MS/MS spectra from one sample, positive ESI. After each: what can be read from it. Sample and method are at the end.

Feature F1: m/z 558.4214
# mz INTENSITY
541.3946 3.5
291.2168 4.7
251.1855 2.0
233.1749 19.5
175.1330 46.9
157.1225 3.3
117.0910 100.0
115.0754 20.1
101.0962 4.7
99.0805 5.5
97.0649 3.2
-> Tentatively PPG (9), CC(O)COC(C)COC(C)COC(C)COC(C)COC(C)COC(C)COC(C)COC(C)CO (C27H56O10, [M+NH4]+). Class: Organooxygen compounds. Retention time: 8.7 min.
Ranked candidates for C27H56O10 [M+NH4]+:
  PPG (9), CC(O)COC(C)COC(C)COC(C)COC(C)COC(C)COC(C)COC(C)COC(C)CO 67%
  not listed 33%
Annotated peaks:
  291.2168 = C15H31O5+
  233.1749 = C12H25O4+
  175.1330 = C9H19O3+
  117.0910 = C6H13O2+
  115.0754 = C6H11O2+
  101.0962 = C6H13O+
  99.0805 = C6H11O+

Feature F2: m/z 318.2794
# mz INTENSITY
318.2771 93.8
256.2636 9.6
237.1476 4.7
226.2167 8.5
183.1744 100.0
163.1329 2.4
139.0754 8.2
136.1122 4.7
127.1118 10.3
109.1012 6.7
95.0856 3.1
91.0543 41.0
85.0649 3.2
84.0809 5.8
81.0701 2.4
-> Formula candidates: C21H36NO+, score 0.77. If right, neutral C21H35NO, [M+H]+. Assuming C21H36NO+: fragment formulas: 226.2167 C14H28NO+, 183.1744 C12H23O+, 136.1122 C9H14N+, 127.1118 C8H15O+, 109.1012 C8H13+, 91.0543 C7H7+, 84.0809 C5H10N+. Retention time: 8.6 min.

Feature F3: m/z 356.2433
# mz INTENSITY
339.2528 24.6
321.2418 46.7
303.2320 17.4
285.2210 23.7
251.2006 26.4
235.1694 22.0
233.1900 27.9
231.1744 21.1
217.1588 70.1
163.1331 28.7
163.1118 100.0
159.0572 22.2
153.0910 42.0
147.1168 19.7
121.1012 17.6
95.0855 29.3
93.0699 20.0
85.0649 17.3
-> Likely formula C19H30O5 ([M+NH4]+, ion C19H34NO5+). Retention time: 9.3 min.
Annotated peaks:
  251.2006 = C16H27O2+
  235.1694 = C15H23O2+
  233.1900 = C16H25O+
  231.1744 = C16H23O+
  163.1331 = C8H19O3+
  163.1118 = C11H15O+
  153.0910 = C9H13O2+
  147.1168 = C11H15+
  121.1012 = C9H13+
  95.0855 = C7H11+
  93.0699 = C7H9+
  85.0649 = C5H9O+

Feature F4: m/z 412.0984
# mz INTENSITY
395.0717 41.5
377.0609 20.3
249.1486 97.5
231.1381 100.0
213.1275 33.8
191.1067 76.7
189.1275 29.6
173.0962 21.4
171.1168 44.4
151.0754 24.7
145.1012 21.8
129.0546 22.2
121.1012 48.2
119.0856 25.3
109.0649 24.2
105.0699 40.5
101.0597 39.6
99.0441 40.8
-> Formula candidates: C19H23ClNO5S+, score 0.11. Neutral losses: NH3 to 395.0717, H2O + NH3 to 377.0609. Small ions: 171.1168 C13H15+, 151.0754 C9H11O2+, 145.1012 C11H13+, 129.0546 C6H9O3+, 121.1012 C9H13+, 119.0856 C9H11+, 109.0649 C7H9O+, 105.0699 C8H9+, 101.0597 C5H9O2+, 99.0441 C5H7O2+. Retention time: 8.8 min.

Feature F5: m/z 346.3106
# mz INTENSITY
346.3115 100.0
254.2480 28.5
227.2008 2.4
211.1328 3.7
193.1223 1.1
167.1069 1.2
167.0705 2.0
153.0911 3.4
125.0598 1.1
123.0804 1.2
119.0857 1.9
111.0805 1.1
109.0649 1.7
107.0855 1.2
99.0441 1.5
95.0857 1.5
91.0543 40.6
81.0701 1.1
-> Tentatively CC(=O)CCCCCCCCCCCC[N+](C)(C)Cc1ccccc1 or a related isomer (C23H40NO, [M]+). Retention time: 9.0 min.
Ranked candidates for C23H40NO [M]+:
  CC(=O)CCCCCCCCCCCC[N+](C)(C)Cc1ccccc1 67%
  not listed 33%
Annotated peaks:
  346.3115 = C23H40NO+ (precursor)
  254.2480 = C16H32NO+ (loss of C7H8)
  119.0857 = C9H11+
  109.0649 = C7H9O+
  91.0543 = C7H7+

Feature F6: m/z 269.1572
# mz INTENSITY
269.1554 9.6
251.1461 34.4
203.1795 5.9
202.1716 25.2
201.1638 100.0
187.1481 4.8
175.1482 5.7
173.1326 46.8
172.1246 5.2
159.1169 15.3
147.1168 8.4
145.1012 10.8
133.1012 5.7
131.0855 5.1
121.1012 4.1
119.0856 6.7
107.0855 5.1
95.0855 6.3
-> Tentative composition C15H25O2S+. Retention time: 9.1 min.
Annotated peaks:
  269.1554 = C15H25O2S+ (precursor)
  251.1461 = C15H23OS+ (loss of H2O)
  203.1795 = C15H23+ (loss of H2O2S)
  202.1716 = C15H22+•
  201.1638 = C15H21+ (loss of H4O2S)
  187.1481 = C14H19+ (loss of CH6O2S)
  175.1482 = C13H19+ (loss of C2H6O2S)
  173.1326 = C13H17+ (loss of C2H8O2S)
  159.1169 = C12H15+
  147.1168 = C11H15+
  145.1012 = C11H13+
  133.1012 = C10H13+
  131.0855 = C10H11+
  121.1012 = C9H13+
  119.0856 = C9H11+
  107.0855 = C8H11+
  95.0855 = C7H11+

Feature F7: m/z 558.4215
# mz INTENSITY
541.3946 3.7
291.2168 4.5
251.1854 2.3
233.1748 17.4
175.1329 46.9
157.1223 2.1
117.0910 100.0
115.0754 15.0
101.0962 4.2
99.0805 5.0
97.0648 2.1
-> Tentatively PPG (9), CC(O)COC(C)COC(C)COC(C)COC(C)COC(C)COC(C)COC(C)COC(C)CO (C27H56O10, [M+NH4]+). Class: Organooxygen compounds. Retention time: 8.6 min.
Ranked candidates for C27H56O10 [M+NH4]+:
  PPG (9), CC(O)COC(C)COC(C)COC(C)COC(C)COC(C)COC(C)COC(C)COC(C)CO 67%
  not listed 33%
Annotated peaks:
  291.2168 = C15H31O5+
  233.1748 = C12H25O4+
  175.1329 = C9H19O3+
  117.0910 = C6H13O2+
  115.0754 = C6H11O2+
  101.0962 = C6H13O+
  99.0805 = C6H11O+

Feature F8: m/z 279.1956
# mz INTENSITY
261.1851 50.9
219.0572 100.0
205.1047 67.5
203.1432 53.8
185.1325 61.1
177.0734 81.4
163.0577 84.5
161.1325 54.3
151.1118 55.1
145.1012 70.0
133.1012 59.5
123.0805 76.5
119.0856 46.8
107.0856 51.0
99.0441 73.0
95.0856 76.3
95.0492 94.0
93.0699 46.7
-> The ion is C17H27O3+. Retention time: 8.5 min.
Ranked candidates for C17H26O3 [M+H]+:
  C=C(C)C(CCC(C)=O)CC1OC1(C)CC=CC(C)=O 21%
  CC(C=C=C1C(C)(C)CC(O)CC1(C)O)=CC=CCO 4%
  not listed 75%
Annotated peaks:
  261.1851 = C17H25O2+ (loss of H2O)
  203.1432 = C14H19O+ (loss of C3H8O2)
  185.1325 = C14H17+ (loss of C3H10O3)
  161.1325 = C12H17+
  151.1118 = C10H15O+
  145.1012 = C11H13+
  133.1012 = C10H13+
  119.0856 = C9H11+
  107.0856 = C8H11+
  99.0441 = C5H7O2+
  95.0856 = C7H11+
  95.0492 = C6H7O+
  93.0699 = C7H9+

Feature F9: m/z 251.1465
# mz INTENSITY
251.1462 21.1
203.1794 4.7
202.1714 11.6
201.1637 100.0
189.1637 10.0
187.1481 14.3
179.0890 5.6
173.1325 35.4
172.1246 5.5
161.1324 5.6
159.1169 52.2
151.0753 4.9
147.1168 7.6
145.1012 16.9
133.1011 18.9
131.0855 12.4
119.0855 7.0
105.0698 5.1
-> Tentative composition C15H23OS+. Retention time: 9.1 min.
Annotated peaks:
  251.1462 = C15H23OS+ (precursor)
  203.1794 = C15H23+ (loss of OS)
  202.1714 = C15H22+•
  201.1637 = C15H21+ (loss of H2OS)
  189.1637 = C14H21+ (loss of CH2OS)
  187.1481 = C14H19+ (loss of CH4OS)
  179.0890 = C11H15S+ (loss of C4H8O)
  173.1325 = C13H17+ (loss of C2H6OS)
  161.1324 = C12H17+ (loss of C3H6OS)
  159.1169 = C12H15+ (loss of C3H8OS)
  147.1168 = C11H15+
  145.1012 = C11H13+
  133.1011 = C10H13+
  131.0855 = C10H11+
  119.0855 = C9H11+
  105.0698 = C8H9+

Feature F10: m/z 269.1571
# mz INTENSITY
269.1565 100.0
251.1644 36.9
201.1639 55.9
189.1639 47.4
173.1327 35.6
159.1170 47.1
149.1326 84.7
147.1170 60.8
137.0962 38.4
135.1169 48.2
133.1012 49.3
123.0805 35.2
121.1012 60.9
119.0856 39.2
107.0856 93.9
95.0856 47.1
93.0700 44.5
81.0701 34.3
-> Tentative composition C15H25O2S+. Retention time: 9.0 min.
Annotated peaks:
  269.1565 = C15H25O2S+ (precursor)
  201.1639 = C15H21+ (loss of H4O2S)
  189.1639 = C14H21+ (loss of CH4O2S)
  173.1327 = C13H17+ (loss of C2H8O2S)
  159.1170 = C12H15+
  149.1326 = C11H17+
  147.1170 = C11H15+
  137.0962 = C9H13O+
  135.1169 = C10H15+
  133.1012 = C10H13+
  121.1012 = C9H13+
  119.0856 = C9H11+
  107.0856 = C8H11+
  95.0856 = C7H11+
  93.0700 = C7H9+
  81.0701 = C6H9+

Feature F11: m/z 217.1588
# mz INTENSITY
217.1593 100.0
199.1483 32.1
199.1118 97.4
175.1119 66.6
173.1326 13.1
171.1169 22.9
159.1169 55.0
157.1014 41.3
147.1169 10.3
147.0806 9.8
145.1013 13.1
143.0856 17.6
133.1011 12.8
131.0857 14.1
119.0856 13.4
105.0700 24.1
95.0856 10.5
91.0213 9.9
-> The ion is C15H21O+. Retention time: 8.7 min.
Annotated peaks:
  217.1593 = C15H21O+ (precursor)
  199.1483 = C15H19+ (loss of H2O)
  175.1119 = C12H15O+ (loss of C3H6)
  173.1326 = C13H17+ (loss of C2H4O)
  171.1169 = C13H15+ (loss of C2H6O)
  159.1169 = C12H15+ (loss of C3H6O)
  157.1014 = C12H13+ (loss of C3H8O)
  147.1169 = C11H15+ (loss of C4H6O)
  147.0806 = C10H11O+ (loss of C5H10)
  145.1013 = C11H13+ (loss of C4H8O)
  143.0856 = C11H11+ (loss of C4H10O)
  133.1011 = C10H13+ (loss of C5H8O)
  131.0857 = C10H11+ (loss of C5H10O)
  119.0856 = C9H11+ (loss of C6H10O)
  105.0700 = C8H9+
  95.0856 = C7H11+

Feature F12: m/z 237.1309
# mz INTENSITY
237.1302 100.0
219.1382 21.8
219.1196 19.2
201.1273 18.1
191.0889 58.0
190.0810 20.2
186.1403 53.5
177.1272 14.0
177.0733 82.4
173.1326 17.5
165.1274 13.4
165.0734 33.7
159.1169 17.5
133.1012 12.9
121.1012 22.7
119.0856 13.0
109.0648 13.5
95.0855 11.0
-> Likely formula C14H20OS ([M+H]+, ion C14H21OS+). Retention time: 8.7 min.
Annotated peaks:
  237.1302 = C14H21OS+ (precursor)
  219.1196 = C14H19S+ (loss of H2O)
  201.1273 = C14H17O+ (loss of H4S)
  191.0889 = C12H15S+ (loss of C2H6O)
  190.0810 = C12H14S+•
  186.1403 = C14H18+•
  177.1272 = C12H17O+ (loss of C2H4S)
  177.0733 = C11H13S+ (loss of C3H8O)
  173.1326 = C13H17+ (loss of CH4OS)
  165.1274 = C11H17O+ (loss of C3H4S)
  165.0734 = C10H13S+ (loss of C4H8O)
  159.1169 = C12H15+ (loss of C2H6OS)
  133.1012 = C10H13+
  121.1012 = C9H13+
  119.0856 = C9H11+
  109.0648 = C7H9O+
  95.0855 = C7H11+

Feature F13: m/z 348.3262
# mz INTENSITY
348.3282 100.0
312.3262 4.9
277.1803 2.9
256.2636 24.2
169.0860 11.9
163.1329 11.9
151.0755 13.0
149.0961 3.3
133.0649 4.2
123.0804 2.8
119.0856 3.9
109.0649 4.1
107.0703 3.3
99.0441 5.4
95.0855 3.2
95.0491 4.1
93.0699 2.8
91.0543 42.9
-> Likely formula C23H42NO ([M]+, ion C23H42NO+). Retention time: 8.6 min.
Annotated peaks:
  348.3282 = C23H42NO+ (precursor)
  256.2636 = C16H34NO+ (loss of C7H8)
  149.0961 = C10H13O+
  133.0649 = C9H9O+
  119.0856 = C9H11+
  109.0649 = C7H9O+
  95.0855 = C7H11+
  95.0491 = C6H7O+
  93.0699 = C7H9+
  91.0543 = C7H7+

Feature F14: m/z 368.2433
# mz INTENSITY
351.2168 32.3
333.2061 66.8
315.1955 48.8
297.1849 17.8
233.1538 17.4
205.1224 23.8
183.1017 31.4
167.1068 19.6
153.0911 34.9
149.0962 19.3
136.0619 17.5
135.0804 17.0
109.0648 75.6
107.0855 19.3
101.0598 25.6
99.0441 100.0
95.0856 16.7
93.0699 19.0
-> Likely formula C20H30O5 ([M+NH4]+, ion C20H34NO5+). A better scan would help confirm this. Retention time: 8.6 min.
Annotated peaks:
  351.2168 = C20H31O5+ (loss of NH3)
  333.2061 = C20H29O4+ (loss of H2O + NH3)
  315.1955 = C20H27O3+ (loss of 2 H2O + NH3)
  297.1849 = C20H25O2+ (loss of H9NO3)
  233.1538 = C15H21O2+
  205.1224 = C13H17O2+
  183.1017 = C10H15O3+
  167.1068 = C10H15O2+
  153.0911 = C9H13O2+
  149.0962 = C10H13O+
  135.0804 = C9H11O+
  109.0648 = C7H9O+
  107.0855 = C8H11+
  101.0598 = C5H9O2+
  99.0441 = C5H7O2+
  95.0856 = C7H11+
  93.0699 = C7H9+

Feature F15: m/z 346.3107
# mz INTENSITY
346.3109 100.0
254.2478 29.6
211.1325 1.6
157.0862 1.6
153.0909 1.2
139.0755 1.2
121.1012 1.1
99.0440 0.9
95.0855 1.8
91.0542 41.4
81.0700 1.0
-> Tentatively CC(=O)CCCCCCCCCCCC[N+](C)(C)Cc1ccccc1 or a related isomer (C23H40NO, [M]+). Retention time: 9.2 min.
Ranked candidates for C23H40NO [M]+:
  CC(=O)CCCCCCCCCCCC[N+](C)(C)Cc1ccccc1 69%
  not listed 31%
Annotated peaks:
  346.3109 = C23H40NO+ (precursor)
  254.2478 = C16H32NO+ (loss of C7H8)
  95.0855 = C7H11+
  91.0542 = C7H7+

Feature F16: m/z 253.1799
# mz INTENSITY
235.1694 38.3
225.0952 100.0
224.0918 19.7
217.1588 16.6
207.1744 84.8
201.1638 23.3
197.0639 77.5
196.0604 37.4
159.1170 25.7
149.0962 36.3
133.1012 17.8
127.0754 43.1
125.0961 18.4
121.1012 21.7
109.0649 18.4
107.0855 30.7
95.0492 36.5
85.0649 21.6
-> The ion is C15H25O3+. Retention time: 9.1 min.
Annotated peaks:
  235.1694 = C15H23O2+ (loss of H2O)
  217.1588 = C15H21O+ (loss of 2 H2O)
  207.1744 = C14H23O+ (loss of CH2O2)
  159.1170 = C12H15+ (loss of C3H10O3)
  149.0962 = C10H13O+
  133.1012 = C10H13+
  127.0754 = C7H11O2+
  125.0961 = C8H13O+
  121.1012 = C9H13+
  109.0649 = C7H9O+
  107.0855 = C8H11+
  95.0492 = C6H7O+
  85.0649 = C5H9O+

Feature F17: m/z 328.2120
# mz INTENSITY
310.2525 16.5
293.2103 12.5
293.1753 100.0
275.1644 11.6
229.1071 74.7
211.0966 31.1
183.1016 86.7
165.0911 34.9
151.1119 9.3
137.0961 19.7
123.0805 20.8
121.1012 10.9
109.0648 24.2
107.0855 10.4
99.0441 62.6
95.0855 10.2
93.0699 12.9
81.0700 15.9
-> Tentative composition C17H30NO5+. A better scan would help confirm this. Retention time: 9.0 min.
Annotated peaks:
  293.1753 = C17H25O4+ (loss of H2O + NH3)
  275.1644 = C17H23O3+ (loss of 2 H2O + NH3)
  229.1071 = C11H17O5+ (loss of C6H13N)
  211.0966 = C11H15O4+
  183.1016 = C10H15O3+
  165.0911 = C10H13O2+
  151.1119 = C10H15O+
  137.0961 = C9H13O+
  121.1012 = C9H13+
  109.0648 = C7H9O+
  107.0855 = C8H11+
  99.0441 = C5H7O2+
  95.0855 = C7H11+
  93.0699 = C7H9+
  81.0700 = C6H9+

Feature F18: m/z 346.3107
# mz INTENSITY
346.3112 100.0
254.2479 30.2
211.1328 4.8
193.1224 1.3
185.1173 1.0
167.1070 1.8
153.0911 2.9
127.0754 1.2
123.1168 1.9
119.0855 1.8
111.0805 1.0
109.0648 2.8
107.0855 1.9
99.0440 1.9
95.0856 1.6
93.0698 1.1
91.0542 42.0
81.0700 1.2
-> Tentatively CC(=O)CCCCCCCCCCCC[N+](C)(C)Cc1ccccc1 or a related isomer (C23H40NO, [M]+). Retention time: 9.1 min.
Ranked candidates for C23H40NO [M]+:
  CC(=O)CCCCCCCCCCCC[N+](C)(C)Cc1ccccc1 68%
  not listed 32%
Annotated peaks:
  346.3112 = C23H40NO+ (precursor)
  254.2479 = C16H32NO+ (loss of C7H8)
  123.1168 = C9H15+
  119.0855 = C9H11+
  109.0648 = C7H9O+
  107.0855 = C8H11+
  91.0542 = C7H7+

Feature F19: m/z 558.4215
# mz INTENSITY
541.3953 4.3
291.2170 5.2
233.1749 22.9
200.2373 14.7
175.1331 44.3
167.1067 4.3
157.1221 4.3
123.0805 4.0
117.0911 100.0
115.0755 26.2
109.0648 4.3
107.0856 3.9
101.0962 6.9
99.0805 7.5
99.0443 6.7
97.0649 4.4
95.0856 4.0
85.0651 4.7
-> [M+NH4]+ of C27H56O10, probably PPG (9), CC(O)COC(C)COC(C)COC(C)COC(C)COC(C)COC(C)COC(C)COC(C)CO. Retention time: 8.8 min.
Ranked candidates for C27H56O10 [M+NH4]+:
  PPG (9), CC(O)COC(C)COC(C)COC(C)COC(C)COC(C)COC(C)COC(C)COC(C)CO 81%
  not listed 19%
Annotated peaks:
  541.3953 = C27H57O10+ (loss of NH3)
  291.2170 = C15H31O5+
  233.1749 = C12H25O4+
  200.2373 = C13H30N+
  175.1331 = C9H19O3+
  167.1067 = C10H15O2+
  157.1221 = C9H17O2+
  117.0911 = C6H13O2+
  115.0755 = C6H11O2+
  109.0648 = C7H9O+
  101.0962 = C6H13O+
  99.0805 = C6H11O+
  99.0443 = C5H7O2+
  97.0649 = C6H9O+
  95.0856 = C7H11+
  85.0651 = C5H9O+

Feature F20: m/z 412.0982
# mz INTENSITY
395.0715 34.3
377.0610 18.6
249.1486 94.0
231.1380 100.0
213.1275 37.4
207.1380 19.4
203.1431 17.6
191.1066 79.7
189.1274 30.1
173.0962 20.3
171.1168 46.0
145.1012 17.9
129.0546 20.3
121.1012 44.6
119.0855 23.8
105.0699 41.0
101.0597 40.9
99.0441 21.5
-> Formula candidates: C19H23ClNO5S+, score 0.32. Neutral losses: NH3 to 395.0715, H2O + NH3 to 377.0610. Small ions: 171.1168 C13H15+, 145.1012 C11H13+, 129.0546 C6H9O3+, 121.1012 C9H13+, 119.0855 C9H11+, 105.0699 C8H9+, 101.0597 C5H9O2+, 99.0441 C5H7O2+. Retention time: 9.0 min.

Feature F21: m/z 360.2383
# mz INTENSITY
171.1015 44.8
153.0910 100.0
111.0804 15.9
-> Likely formula C18H30O6 ([M+NH4]+, ion C18H34NO6+). Retention time: 8.4 min.
Annotated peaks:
  171.1015 = C9H15O3+
  153.0910 = C9H13O2+
  111.0804 = C7H11O+

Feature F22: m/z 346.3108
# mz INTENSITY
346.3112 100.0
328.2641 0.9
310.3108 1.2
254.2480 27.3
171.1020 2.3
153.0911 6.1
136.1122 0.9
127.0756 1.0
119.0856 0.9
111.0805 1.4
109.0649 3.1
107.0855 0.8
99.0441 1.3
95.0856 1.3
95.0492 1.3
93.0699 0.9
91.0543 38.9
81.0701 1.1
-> Tentatively CC(=O)CCCCCCCCCCCC[N+](C)(C)Cc1ccccc1 or a related isomer (C23H40NO, [M]+). Retention time: 8.8 min.
Ranked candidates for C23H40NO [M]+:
  CC(=O)CCCCCCCCCCCC[N+](C)(C)Cc1ccccc1 69%
  not listed 31%
Annotated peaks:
  346.3112 = C23H40NO+ (precursor)
  254.2480 = C16H32NO+ (loss of C7H8)
  109.0649 = C7H9O+
  91.0543 = C7H7+

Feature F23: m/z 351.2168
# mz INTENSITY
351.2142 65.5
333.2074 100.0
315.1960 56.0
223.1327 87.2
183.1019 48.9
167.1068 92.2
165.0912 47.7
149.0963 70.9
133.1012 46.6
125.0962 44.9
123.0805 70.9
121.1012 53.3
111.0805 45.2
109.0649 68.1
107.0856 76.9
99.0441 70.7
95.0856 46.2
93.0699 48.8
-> Neutral losses: H2O to 333.2074, 2 H2O to 315.1960. Small ions: 167.1068 C10H15O2+, 165.0912 C10H13O2+, 149.0963 C10H13O+, 133.1012 C10H13+, 125.0962 C8H13O+, 121.1012 C9H13+, 111.0805 C7H11O+, 109.0649 C7H9O+, 107.0856 C8H11+, 99.0441 C5H7O2+, 95.0856 C7H11+, 93.0699 C7H9+. Retention time: 8.4 min.

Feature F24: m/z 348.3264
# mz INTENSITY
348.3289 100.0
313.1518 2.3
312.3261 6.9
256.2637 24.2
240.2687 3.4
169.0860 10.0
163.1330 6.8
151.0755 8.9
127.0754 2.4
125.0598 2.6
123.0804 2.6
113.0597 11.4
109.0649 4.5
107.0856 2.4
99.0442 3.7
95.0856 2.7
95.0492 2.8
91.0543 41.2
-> Formula candidates: C23H42NO+, score 0.24. Small ions: 127.0754 C7H11O2+, 125.0598 C7H9O2+, 113.0597 C6H9O2+, 109.0649 C7H9O+, 107.0856 C8H11+, 99.0442 C5H7O2+, 95.0856 C7H11+, 95.0492 C6H7O+, 91.0543 C7H7+. Often a marker: 91.0543 (benzyl or tropylium); isomers are possible. Retention time: 8.7 min.

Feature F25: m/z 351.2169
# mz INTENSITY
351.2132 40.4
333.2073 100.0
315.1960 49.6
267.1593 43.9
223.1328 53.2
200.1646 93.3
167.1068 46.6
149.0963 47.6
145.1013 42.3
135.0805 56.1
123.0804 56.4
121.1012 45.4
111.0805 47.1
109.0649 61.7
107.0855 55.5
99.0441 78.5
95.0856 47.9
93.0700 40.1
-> Likely formula C20H30O5 ([M+H]+, ion C20H31O5+). Retention time: 8.8 min.
Annotated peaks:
  351.2132 = C20H31O5+ (precursor)
  333.2073 = C20H29O4+ (loss of H2O)
  315.1960 = C20H27O3+ (loss of 2 H2O)
  267.1593 = C15H23O4+ (loss of C5H8O)
  223.1328 = C13H19O3+
  167.1068 = C10H15O2+
  149.0963 = C10H13O+
  145.1013 = C11H13+
  135.0805 = C9H11O+
  121.1012 = C9H13+
  111.0805 = C7H11O+
  109.0649 = C7H9O+
  107.0855 = C8H11+
  99.0441 = C5H7O2+
  95.0856 = C7H11+
  93.0700 = C7H9+

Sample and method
Source given for the study: environmental samples
Mass spectrometer: Q Exactive
Study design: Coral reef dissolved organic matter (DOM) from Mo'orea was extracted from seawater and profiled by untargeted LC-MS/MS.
Method: Q Exactive LC-MS/MS, PPL extract
Material: seawater DOM (PPL extract)
Setting: coral reef, Mo'orea
Dataset: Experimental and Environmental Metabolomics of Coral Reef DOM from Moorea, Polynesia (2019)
